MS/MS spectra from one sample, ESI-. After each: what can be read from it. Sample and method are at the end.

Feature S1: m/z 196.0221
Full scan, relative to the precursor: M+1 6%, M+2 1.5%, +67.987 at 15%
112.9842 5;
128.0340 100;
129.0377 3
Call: Best ion formula, uncertain: C8H6NO5-. Retention time: 88 s. CE 30.
Candidates, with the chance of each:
  (2-nitrophenoxy)acetic acid, O=C(O)COc1ccccc1[N+](=O)[O-] as [M-H]- (13%)
  2-Nitrobenzaldehyde, O=Cc1ccccc1[N+](=O)[O-] as [M+HCOO]- (4%)
  none of these (83%)

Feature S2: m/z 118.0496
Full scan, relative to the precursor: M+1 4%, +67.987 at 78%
59.0123 9 [C2H3O2- acetate or sugar cross-ring ion];
72.0076 79 [C2H2NO2- loss of C2H6O];
73.0279 3;
74.0232 100 [C2H4NO2- glycinate];
118.0497 39 [precursor]
Call: Likely threonine, CC(O)C(N)C(=O)O (C4H9NO3, [M-H]-). Retention time: 88 s. CE 30.
Candidates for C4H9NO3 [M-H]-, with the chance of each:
  threonine, CC(O)C(N)C(=O)O (73%)
  2,3-dihydroxybutanamide, CC(O)C(O)C(N)=O (16%)
  none of these (11%)

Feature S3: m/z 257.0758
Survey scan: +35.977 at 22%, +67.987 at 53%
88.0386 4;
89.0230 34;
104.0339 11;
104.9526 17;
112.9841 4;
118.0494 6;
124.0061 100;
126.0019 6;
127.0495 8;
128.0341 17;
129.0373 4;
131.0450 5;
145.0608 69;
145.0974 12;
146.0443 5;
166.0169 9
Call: Mass differences fit C5H7NO3 to 128.0341. By mass alone: 118.0494 C4H8NO3-, 104.0339 C3H6NO3-, 89.0230 C3H5O3-. Commonly read as 89.0230 (lactate), though other structures fit. No formula scored well. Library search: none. Retention time: 88 s. CE 30.

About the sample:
Species: Mus musculus
Mass spectrometer: Thermo Q Exactive Orbitrap
Study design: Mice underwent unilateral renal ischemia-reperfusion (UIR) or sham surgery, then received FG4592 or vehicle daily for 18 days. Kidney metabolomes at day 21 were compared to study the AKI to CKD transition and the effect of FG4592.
Preparation in this study: 20 mg kidney homogenized in cold methanol with 2-chlorophenylalanine, filtered; HSS T3 reversed-phase UPLC, Q Exactive Orbitrap, positive and negative modes.
Sample metadata: treatment: unilateral ischemia-reperfusion (UIR); time: day 21 after surgery; strain: C57BL/6; method: negative mode; material: kidney
Dataset: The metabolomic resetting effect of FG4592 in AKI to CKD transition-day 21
